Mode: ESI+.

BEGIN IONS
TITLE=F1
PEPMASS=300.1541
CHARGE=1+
76.040 6 C2H6NO2+
81.034 25 C5H5O+
84.045 49 C4H6NO+
86.097 100 C5H12N+
96.044 4
129.066 37 C5H9N2O2+ loss of C8H13NO3
132.102 11 C6H14NO2+ loss of C7H8N2O3
141.066 8 C6H9N2O2+ loss of C7H13NO3
143.118 5 C7H15N2O+ loss of C6H7NO4
169.061 6 C7H9N2O3+ loss of C6H13NO2
169.133 3
189.123 4 C8H17N2O3+ loss of C5H5NO2
193.050 3
195.060 3
197.128 98 C10H17N2O2+ loss of C3H5NO3
211.107 3
221.076 3
225.123 16 C11H17N2O3+ loss of C2H5NO2
228.088 11
237.073 4
252.096 4
254.117 3
258.112 5
272.127 4
282.078 5
282.112 10
283.151 3
300.151 49
END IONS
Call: Best ion formula, uncertain: C13H22N3O5+. It comes off at 122 s.

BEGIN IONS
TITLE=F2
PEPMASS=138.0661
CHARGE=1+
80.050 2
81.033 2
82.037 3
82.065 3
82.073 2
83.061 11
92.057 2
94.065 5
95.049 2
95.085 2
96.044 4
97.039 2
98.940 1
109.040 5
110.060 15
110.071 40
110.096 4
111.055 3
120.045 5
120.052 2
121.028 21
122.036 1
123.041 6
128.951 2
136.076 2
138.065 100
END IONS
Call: C6H8N3O+; most likely C6H7N3O as [M+H]+. No structure assigned. It comes off at 125 s.

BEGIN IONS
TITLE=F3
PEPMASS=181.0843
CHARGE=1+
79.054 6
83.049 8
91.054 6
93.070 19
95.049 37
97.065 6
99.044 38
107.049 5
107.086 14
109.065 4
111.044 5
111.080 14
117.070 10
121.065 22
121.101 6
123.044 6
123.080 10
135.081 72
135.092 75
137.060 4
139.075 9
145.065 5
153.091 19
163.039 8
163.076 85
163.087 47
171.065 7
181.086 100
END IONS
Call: Low-mass fragments fit 135.092 C8H11N2+, 135.081 C9H11O+, 123.080 C8H11O+, 123.044 C7H7O2+, 121.101 C9H13+, 121.065 C8H9O+, 117.070 C9H9+, 111.080 C7H11O+, 111.044 C6H7O2+, 109.065 C7H9O+, 107.086 C8H11+, 107.049 C7H7O+, 99.044 C5H7O2+, 97.065 C6H9O+, 95.049 C6H7O+, 93.070 C7H9+, 91.054 C7H7+, 83.049 C5H7O+, 79.054 C6H7+. Formula: undetermined. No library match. It comes off at 126 s.

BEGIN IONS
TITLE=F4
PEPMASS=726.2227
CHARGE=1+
83.050 2
111.044 6 C6H7O2+
129.054 4
137.023 22 C7H5O3+
139.039 4 C7H7O3+
147.044 8 C9H7O2+
161.060 6 C10H9O2+
163.039 63 C9H7O3+
175.060 2
181.049 3
191.034 4
217.071 10 C9H13O6+
233.044 17 C12H9O5+
255.066 8 C15H11O4+
257.081 2
265.050 4
269.079 2
283.060 100 C16H11O5+
297.076 3
301.071 13 C16H13O6+
325.071 75 C18H13O6+
343.082 9 C18H15O7+
355.102 2
407.097 2
499.123 5 C25H23O11+
517.133 24 C25H25O12+
603.436 2
691.180 2
END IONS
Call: Best ion formula, uncertain: C32H40NO18+. It comes off at 128 s.

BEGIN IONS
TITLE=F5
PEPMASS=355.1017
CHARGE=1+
81.034 3
84.045 3
86.096 4
95.049 2
99.044 2
110.072 2
121.066 2
123.043 3
130.065 5
135.044 7 C8H7O2+ (piece *C=Cc1ccc(O)c(O)c1)
145.028 12 C9H5O2+
163.039 100 C9H7O3+ caffeoyl acylium
163.087 3
176.071 6
337.119 4
END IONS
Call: [M+H]+ of C16H18O9, probably Chlorogenic Acid, O=C(C=Cc1ccc(O)c(O)c1)OC1CC(O)(C(=O)O)CC(O)C1O. Class: Cinnamic acids and derivatives. It comes off at 136 s.
Possible structures for C16H18O9 [M+H]+ (probability): Chlorogenic Acid, O=C(C=Cc1ccc(O)c(O)c1)OC1CC(O)(C(=O)O)CC(O)C1O, p=83%; Cryptochlorogenic acid, O=C(C=Cc1ccc(O)c(O)c1)OC1C(O)CC(O)(C(=O)O)CC1O, p=4%; none of these, p=13%

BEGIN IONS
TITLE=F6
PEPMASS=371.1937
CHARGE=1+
81.034 2
84.045 15 C4H6NO+
86.097 96 C5H12N+
90.055 71 C3H8NO2+
101.071 18 C4H9N2O+
110.060 3
129.066 35 C5H9N2O2+
132.102 47 C6H14NO2+
141.066 2
143.118 41 C7H15N2O+
147.076 100 C5H11N2O3+
155.081 16 C7H11N2O2+
169.133 3
171.113 6 C8H15N2O2+
179.070 1
183.077 19 C8H11N2O3+ loss of C8H16N2O3
189.123 32 C8H17N2O3+ loss of C8H10N2O3
197.128 61 C10H17N2O2+ loss of C6H10N2O4
199.107 2
209.129 1
212.103 2
225.124 23 C11H17N2O3+ loss of C5H10N2O3
254.151 2
255.192 1
270.145 2
282.145 5 C13H20N3O4+ loss of C3H7NO2
325.186 5 C15H25N4O4+ loss of CH2O2
353.184 4
END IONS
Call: Best ion formula, uncertain: C16H27N4O6+. It comes off at 139 s.

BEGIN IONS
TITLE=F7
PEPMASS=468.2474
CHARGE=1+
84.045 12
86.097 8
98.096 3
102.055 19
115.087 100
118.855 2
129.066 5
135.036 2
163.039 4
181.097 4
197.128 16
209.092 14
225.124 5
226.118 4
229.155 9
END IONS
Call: Low-mass fragments fit 115.087 C5H11N2O+, 102.055 C4H8NO2+, 86.097 C5H12N+, 84.045 C4H6NO+. Formula: undetermined. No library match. It comes off at 141 s.

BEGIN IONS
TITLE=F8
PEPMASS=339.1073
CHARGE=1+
78.887 2
81.034 4
84.045 4
86.097 4
91.054 3
95.049 5 C6H7O+
99.044 3
109.065 3
111.044 2
115.087 5
119.049 10 C8H7O+
123.044 14 C7H7O2+
137.060 3
145.028 4 C9H5O2+ loss of C7H14O6
147.044 100 C9H7O2+ loss of C7H12O6
147.080 3
151.039 4
165.055 7 C9H9O3+ loss of C7H10O5
177.055 14 C10H9O3+ loss of C6H10O5
180.104 2
193.049 3
232.097 2
249.146 2
294.144 2
297.075 3
307.251 2
321.129 6
339.103 4
END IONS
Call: [M+H]+ of C16H18O8; probably O=C(C=Cc1ccc(O)cc1)OC1CC(O)(C(=O)O)CC(O)C1O or a near isomer. It comes off at 142 s.
Possible structures for C16H18O8 [M+H]+ (probability): O=C(C=Cc1ccc(O)cc1)OC1CC(O)(C(=O)O)CC(O)C1O, p=46%; 4-P-Coumaroylquinic acid, O=C(C=Cc1ccc(O)cc1)OC1C(O)CC(O)(C(=O)O)CC1O, p=8%; O=C(C=Cc1ccc(O)cc1)OC(=O)C1(O)CC(O)C(O)C(O)C1, p=7%; O=C(C=Cc1ccc(O)cc1)OC1(C(=O)O)CC(O)C(O)C(O)C1, p=5%; none of these, p=34%

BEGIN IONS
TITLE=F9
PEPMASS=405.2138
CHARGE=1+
84.045 3
86.097 100 C5H12N+
125.071 1
131.118 9 C6H15N2O+
136.076 18 C8H10NO+
153.066 2
202.087 3
247.108 21 C13H15N2O3+ loss of C7H14N2O2
275.103 2
360.191 1
388.187 1
405.213 2 C20H29N4O5+ precursor
END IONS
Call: C20H29N4O5+; most likely C20H28N4O5 as [M+H]+. No structure assigned. It comes off at 155 s.

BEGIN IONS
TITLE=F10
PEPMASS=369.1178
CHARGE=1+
81.034 6 C5H5O+
83.050 3
85.029 2
89.039 3
95.049 3
99.044 2
117.033 5 C8H5O+
123.044 4 C7H7O2+
125.096 3
145.028 47 C9H5O2+
149.059 7 C9H9O2+
163.039 5 C9H7O3+
177.055 100 C10H9O3+ loss of C7H12O6
181.086 3
193.049 4
213.934 3
221.055 3
230.135 3
238.083 3
263.011 2
309.134 5
310.136 10
321.075 3
333.125 3
345.922 3
351.141 3
351.177 5
351.216 13
END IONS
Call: [M+H]+ of C17H20O9; probably 3-O-Feruloylquinic acid, COc1cc(C=CC(=O)OC2CC(O)(C(=O)O)CC(O)C2O)ccc1O or a near isomer. It comes off at 157 s.
Possible structures for C17H20O9 [M+H]+ (probability): 3-O-Feruloylquinic acid, COc1cc(C=CC(=O)OC2CC(O)(C(=O)O)CC(O)C2O)ccc1O, p=15%; Methyl chlorogenate, COC(=O)C1(O)CC(O)C(O)C(OC(=O)C=Cc2ccc(O)c(O)c2)C1, p=15%; 4-Feruloylquinic acid, COc1cc(C=CC(=O)OC2C(O)CC(O)(C(=O)O)CC2O)ccc1O, p=15%; COC(=O)C1OCC(OC(=O)C=Cc2ccc(O)c(OC)c2)C(O)C1O, p=3%; none of these, p=52%

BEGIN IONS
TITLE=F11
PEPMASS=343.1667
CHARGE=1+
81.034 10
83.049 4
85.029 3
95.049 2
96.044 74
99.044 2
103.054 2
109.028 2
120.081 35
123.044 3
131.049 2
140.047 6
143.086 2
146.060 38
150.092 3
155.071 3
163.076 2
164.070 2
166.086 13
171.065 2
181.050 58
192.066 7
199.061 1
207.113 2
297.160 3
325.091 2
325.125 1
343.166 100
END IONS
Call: Low-mass fragments fit 120.081 C8H10N+, 96.044 C5H6NO+, 83.049 C5H7O+, 81.034 C5H5O+. Often a marker: 120.081 (phenylalanine immonium); isomers are possible. Tentative formulas, best first: C19H23N2O4+ 0.42. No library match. It comes off at 159 s.

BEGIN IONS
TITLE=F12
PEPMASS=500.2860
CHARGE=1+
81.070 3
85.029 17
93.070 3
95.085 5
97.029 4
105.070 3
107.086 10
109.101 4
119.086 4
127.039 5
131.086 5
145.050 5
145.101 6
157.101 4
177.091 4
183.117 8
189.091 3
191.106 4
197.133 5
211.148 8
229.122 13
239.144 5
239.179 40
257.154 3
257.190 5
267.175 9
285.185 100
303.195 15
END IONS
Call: C25H42NO9+; most likely C25H38O9 as [M+NH4]+. No structure assigned. Some main peaks are unassigned, so the spectrum may be mixed. It comes off at 170 s.

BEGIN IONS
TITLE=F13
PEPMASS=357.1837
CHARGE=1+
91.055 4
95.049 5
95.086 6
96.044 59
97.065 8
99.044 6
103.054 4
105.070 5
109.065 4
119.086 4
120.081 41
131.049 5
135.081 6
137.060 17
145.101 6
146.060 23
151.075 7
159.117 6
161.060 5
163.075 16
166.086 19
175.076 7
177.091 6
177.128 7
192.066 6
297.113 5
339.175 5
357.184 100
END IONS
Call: Tentative formulas, best first: C17H29N2O4S+ 0.79. The first would be C17H28N2O4S as [M+H]+. Assuming C17H29N2O4S+: peaks explained: 339.175 C17H27N2O3S+, 192.066 C10H10NO3+, 177.128 C12H17O+, 177.091 C11H13O2+, 175.076 C11H11O2+, 166.086 C9H12NO2+, 163.075 C10H11O2+, 161.060 C10H9O2+, 159.117 C12H15+, 151.075 C9H11O2+, 146.060 C9H8NO+, 145.101 C11H13+, 137.060 C8H9O2+, 135.081 C9H11O+, 131.049 C9H7O+, 120.081 C8H10N+, 119.086 C9H11+, 109.065 C7H9O+, 105.070 C8H9+, 103.054 C8H7+, 99.044 C5H7O2+, 97.065 C6H9O+, 96.044 C5H6NO+, 95.086 C7H11+, 95.049 C6H7O+, 91.055 C7H7+. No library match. It comes off at 176 s.

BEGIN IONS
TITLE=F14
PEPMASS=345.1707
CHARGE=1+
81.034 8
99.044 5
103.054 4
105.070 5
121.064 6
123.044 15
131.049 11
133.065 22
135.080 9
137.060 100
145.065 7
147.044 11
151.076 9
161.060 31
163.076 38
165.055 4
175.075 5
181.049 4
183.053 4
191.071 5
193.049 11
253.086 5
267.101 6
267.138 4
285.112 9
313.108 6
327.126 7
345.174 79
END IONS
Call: Tentative formulas, best first: C20H25O5+ 0.63. Assuming C20H25O5+: peaks explained: 285.112 C17H17O4+, 267.138 C18H19O2+, 267.101 C17H15O3+, 193.049 C10H9O4+, 191.071 C11H11O3+, 181.049 C9H9O4+, 175.075 C11H11O2+, 165.055 C9H9O3+, 163.076 C10H11O2+, 161.060 C10H9O2+, 151.076 C9H11O2+, 147.044 C9H7O2+, 145.065 C10H9O+, 137.060 C8H9O2+, 135.080 C9H11O+, 133.065 C9H9O+, 131.049 C9H7O+, 123.044 C7H7O2+, 121.064 C8H9O+, 105.070 C8H9+, 103.054 C8H7+, 99.044 C5H7O2+, 81.034 C5H5O+. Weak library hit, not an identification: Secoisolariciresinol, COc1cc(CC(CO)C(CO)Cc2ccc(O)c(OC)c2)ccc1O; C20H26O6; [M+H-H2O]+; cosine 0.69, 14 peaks. It comes off at 179 s.

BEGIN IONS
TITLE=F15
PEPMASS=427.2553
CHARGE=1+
84.045 3
86.097 100 C5H12N+
90.055 1
129.066 1
141.066 1
197.128 12 C10H17N2O2+
203.139 13 C9H19N2O3+
225.123 2
310.213 2
338.208 4 C17H28N3O4+ loss of C3H7NO2
END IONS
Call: C20H35N4O6+; most likely C20H34N4O6 as [M+H]+. No structure assigned. Class: Polypeptides. It comes off at 184 s.

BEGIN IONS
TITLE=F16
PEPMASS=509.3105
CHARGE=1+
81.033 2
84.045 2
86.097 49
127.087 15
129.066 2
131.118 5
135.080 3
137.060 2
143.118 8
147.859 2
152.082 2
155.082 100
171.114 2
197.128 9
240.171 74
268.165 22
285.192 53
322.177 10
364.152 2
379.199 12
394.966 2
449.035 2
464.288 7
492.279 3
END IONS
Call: Low-mass fragments fit 155.082 C7H11N2O2+, 143.118 C7H15N2O+, 131.118 C6H15N2O+, 127.087 C6H11N2O+, 86.097 C5H12N+. Often a marker: 86.097 (leucine or isoleucine immonium); isomers are possible. Formula: undetermined. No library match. It comes off at 189 s.

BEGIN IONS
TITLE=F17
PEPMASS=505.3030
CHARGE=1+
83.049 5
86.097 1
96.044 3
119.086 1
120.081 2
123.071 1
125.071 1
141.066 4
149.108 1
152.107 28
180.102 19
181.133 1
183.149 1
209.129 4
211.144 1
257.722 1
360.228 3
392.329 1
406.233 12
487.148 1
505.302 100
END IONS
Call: Low-mass fragments fit 152.107 C9H14NO+, 141.066 C6H9N2O2+, 120.081 C8H10N+, 96.044 C5H6NO+, 83.049 C5H7O+. Tentative formulas, best first: C26H41N4O6+ 0.11. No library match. It comes off at 191 s.

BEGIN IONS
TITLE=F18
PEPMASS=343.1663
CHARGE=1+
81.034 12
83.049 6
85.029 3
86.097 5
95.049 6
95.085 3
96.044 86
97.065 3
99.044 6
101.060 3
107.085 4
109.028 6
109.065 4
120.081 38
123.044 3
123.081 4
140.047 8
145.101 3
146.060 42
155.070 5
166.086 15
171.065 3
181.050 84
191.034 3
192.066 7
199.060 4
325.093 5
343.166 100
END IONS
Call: Low-mass fragments fit 155.070 C8H11O3+, 120.081 C8H10N+, 109.028 C6H5O2+, 99.044 C5H7O2+, 96.044 C5H6NO+, 95.049 C6H7O+, 86.097 C5H12N+, 83.049 C5H7O+, 81.034 C5H5O+. Often a marker: 120.081 (phenylalanine immonium); isomers are possible. Tentative formulas, best first: C19H23N2O4+ 0.31. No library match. It comes off at 192 s.

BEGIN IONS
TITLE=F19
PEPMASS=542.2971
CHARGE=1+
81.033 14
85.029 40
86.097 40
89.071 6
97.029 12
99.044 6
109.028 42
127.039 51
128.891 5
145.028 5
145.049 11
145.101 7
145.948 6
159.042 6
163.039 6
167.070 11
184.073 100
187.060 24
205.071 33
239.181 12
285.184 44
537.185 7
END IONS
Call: Tentative formulas, best first: C27H44NO10+ 0.72. Assuming C27H44NO10+: assigned ions: 285.184 C19H25O2+, 205.071 C8H13O6+, 187.060 C8H11O5+, 167.070 C9H11O3+, 163.039 C9H7O3+, 145.101 C11H13+, 145.049 C6H9O4+, 145.028 C9H5O2+, 127.039 C6H7O3+, 109.028 C6H5O2+, 99.044 C5H7O2+, 97.029 C5H5O2+, 85.029 C4H5O2+, 81.033 C5H5O+. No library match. It comes off at 200 s.

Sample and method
Source given for the study: Homo sapiens
Mass spectrometer: Q Exactive
Sample: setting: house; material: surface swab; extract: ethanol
Study: Homechem LCMS data
Keywords: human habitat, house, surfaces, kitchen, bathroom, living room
